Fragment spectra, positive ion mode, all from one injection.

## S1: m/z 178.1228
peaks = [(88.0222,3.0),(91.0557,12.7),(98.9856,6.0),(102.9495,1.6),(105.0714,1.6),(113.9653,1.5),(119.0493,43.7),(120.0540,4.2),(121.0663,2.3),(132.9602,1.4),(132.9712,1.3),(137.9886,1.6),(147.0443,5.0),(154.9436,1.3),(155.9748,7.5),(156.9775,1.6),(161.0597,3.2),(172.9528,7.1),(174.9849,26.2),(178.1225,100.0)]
Tentative composition C11H16NO+. Retention 67 s.

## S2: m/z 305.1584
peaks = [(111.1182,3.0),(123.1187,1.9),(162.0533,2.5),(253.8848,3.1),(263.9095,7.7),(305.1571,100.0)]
Tentative composition C12H26NaO7+. This ion alone may not settle the call. Retention 83 s.

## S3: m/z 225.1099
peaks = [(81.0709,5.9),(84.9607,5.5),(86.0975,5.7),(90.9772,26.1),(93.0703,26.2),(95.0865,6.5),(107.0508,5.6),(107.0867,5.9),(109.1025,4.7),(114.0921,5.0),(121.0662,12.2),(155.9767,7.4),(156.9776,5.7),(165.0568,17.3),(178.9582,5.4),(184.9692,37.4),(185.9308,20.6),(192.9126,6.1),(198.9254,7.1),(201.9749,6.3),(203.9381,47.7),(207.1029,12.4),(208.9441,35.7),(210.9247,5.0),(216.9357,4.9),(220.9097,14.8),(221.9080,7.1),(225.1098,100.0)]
Low-mass fragments fit 95.0865 C7H11+, 81.0709 C6H9+. Retention 70 s.

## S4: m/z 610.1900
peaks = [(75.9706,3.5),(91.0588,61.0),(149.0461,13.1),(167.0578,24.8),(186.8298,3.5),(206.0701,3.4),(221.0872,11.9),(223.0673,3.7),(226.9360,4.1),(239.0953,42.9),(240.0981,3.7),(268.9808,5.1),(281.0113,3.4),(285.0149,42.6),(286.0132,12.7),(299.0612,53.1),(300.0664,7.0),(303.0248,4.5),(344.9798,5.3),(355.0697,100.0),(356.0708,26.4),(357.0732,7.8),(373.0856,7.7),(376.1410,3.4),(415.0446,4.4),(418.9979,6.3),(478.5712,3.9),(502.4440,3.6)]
Reads as siloxane background ion. Retention 81 s.

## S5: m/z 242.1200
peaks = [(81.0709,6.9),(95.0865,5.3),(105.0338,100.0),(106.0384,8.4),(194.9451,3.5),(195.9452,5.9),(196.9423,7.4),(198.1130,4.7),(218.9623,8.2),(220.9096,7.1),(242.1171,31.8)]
Tentative formulas, best first: C12H20NO2S+ (44% of fragment height). Low-mass fragments fit 95.0865 C7H11+, 81.0709 C6H9+. Retention 62 s.

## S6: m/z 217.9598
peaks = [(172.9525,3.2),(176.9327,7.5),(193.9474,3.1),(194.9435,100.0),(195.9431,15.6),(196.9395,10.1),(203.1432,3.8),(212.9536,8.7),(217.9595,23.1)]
Reads as inorganic or metal-containing ion. Retention 79 s.

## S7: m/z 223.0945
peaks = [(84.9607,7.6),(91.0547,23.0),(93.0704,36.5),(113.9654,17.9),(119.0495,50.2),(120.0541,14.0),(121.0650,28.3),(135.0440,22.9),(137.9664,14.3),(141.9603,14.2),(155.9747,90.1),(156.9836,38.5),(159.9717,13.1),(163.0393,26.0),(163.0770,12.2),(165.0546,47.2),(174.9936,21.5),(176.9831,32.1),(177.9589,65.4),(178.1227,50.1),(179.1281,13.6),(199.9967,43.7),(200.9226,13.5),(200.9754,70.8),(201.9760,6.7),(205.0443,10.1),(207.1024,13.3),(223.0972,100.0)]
Low-mass fragments fit 93.0704 C7H9+. Retention 83 s.

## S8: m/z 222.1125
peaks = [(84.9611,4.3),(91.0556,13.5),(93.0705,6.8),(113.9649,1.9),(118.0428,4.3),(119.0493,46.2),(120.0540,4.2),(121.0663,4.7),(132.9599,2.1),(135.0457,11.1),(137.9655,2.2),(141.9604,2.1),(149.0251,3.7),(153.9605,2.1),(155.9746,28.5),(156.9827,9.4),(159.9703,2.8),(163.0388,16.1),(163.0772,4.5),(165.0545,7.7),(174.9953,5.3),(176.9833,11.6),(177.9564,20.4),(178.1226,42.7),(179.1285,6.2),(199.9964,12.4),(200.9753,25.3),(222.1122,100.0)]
Ion formula C12H16NO3+; adduct and structure open. Retention 68 s.

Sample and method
Species named by the depositors: Homo sapiens
Mass spectrometer: Q Exactive
Preparation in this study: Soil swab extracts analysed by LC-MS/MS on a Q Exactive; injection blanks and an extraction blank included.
Run details: material: soil beneath corpse left hip; setting: pine forest; treatment: corpse decomposition; time: 2 days since placement; health: pre rupture
Study: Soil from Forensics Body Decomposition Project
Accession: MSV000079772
